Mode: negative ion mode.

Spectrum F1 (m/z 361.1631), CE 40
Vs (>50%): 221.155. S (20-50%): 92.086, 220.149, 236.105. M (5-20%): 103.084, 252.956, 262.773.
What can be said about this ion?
Tentatively CC(C)(C)C1=CC(O)(CCC(=O)O)C=C(C(C)(C)C)C1=O (C17H26O4, [M-H+HCOONa]-). This ion alone may not settle the call. RT = 729 s.
Fragment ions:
- 236.105 C13H16O4-•
- 221.155 C14H21O2-

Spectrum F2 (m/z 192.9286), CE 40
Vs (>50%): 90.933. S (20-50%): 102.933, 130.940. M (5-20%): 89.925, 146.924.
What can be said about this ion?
Likely inorganic or metal-containing ion. RT = 730 s

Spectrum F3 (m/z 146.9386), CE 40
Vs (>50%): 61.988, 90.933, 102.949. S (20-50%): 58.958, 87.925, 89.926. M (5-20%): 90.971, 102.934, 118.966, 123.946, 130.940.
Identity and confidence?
Likely inorganic or metal-containing ion. The spectrum may be mixed. RT = 731 s

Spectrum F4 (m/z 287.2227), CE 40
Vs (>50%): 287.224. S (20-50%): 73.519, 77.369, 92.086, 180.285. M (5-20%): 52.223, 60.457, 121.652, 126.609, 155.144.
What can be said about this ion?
Tentative composition C16H31O4-. This scan alone may not settle the call. Much of the strong signal is not assigned to this ion. RT = 732 s

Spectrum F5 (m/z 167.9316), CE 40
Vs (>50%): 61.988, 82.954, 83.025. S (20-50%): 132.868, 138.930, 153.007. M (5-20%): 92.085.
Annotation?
Likely inorganic or metal-containing ion. The spectrum may be mixed. RT = 732 s

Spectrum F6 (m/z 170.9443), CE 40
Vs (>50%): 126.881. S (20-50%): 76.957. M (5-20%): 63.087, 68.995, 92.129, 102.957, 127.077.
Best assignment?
Likely inorganic or metal-containing ion. The spectrum may be mixed. RT = 733 s

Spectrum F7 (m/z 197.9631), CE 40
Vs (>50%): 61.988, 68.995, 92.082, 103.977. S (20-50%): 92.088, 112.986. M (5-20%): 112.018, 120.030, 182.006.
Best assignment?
Likely salt cluster ion: C2NO5F3Na-. RT = 734 s

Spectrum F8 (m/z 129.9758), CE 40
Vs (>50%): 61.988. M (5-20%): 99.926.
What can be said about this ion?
Likely inorganic or metal-containing ion. RT = 735 s

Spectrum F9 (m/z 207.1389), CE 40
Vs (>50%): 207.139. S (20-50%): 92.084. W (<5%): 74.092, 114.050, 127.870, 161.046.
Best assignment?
Tentative composition C13H19O2-. The spectrum may be mixed. RT = 735 s

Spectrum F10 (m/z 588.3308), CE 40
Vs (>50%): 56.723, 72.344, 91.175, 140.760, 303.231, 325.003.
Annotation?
Tentative composition C29H51NO9P-. This scan alone may not settle the call. Much of the strong signal is not assigned to this ion. RT = 735 s

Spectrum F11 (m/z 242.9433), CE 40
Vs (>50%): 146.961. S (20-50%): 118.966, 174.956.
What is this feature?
Likely inorganic or metal-containing ion. This scan alone may not settle the call. RT = 737 s

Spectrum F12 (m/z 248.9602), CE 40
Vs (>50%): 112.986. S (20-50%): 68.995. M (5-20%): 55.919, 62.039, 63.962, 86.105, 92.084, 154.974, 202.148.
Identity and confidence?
Likely inorganic or metal-containing ion. RT = 737 s

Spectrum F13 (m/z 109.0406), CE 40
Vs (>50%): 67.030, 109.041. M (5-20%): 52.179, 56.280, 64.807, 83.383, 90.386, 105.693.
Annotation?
Likely formula C5H6N2O ([M-H]-, ion C5H5N2O-). This scan alone may not settle the call. RT = 738 s.
Fragment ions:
- 109.041 precursor
- 67.030 C3H3N2- (C2H2O lost)
Candidates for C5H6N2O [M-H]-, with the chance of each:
- N-[(Z)-2-cyanoethenyl]acetamide, CC(=O)NC=CC#N, p=39%
- N-(1-cyanoethenyl)acetamide, C=C(C#N)NC(C)=O, p=7%
- not listed, p=54%

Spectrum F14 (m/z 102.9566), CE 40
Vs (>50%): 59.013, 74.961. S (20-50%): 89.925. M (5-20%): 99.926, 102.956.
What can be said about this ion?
Likely inorganic or metal-containing ion. This scan alone may not settle the call. RT = 738 s

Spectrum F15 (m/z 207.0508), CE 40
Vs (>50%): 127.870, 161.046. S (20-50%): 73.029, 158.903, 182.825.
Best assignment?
The ion is C7H11O7-. The spectrum may be mixed. RT = 739 s

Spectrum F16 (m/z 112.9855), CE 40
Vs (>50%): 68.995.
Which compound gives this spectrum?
[M-H]- of C2HF3O2, probably Trifluoroacetic acid, O=C(O)C(F)(F)F. RT = 739 s.
Fragment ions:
- 68.995 CF3- (CO2 lost)
Candidates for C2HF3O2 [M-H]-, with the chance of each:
- Trifluoroacetic acid, O=C(O)C(F)(F)F, p=81%
- not listed, p=19%

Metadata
Sample origin: Canis lupus familiaris
Acquired on: Thermo Q Exactive Orbitrap
Sample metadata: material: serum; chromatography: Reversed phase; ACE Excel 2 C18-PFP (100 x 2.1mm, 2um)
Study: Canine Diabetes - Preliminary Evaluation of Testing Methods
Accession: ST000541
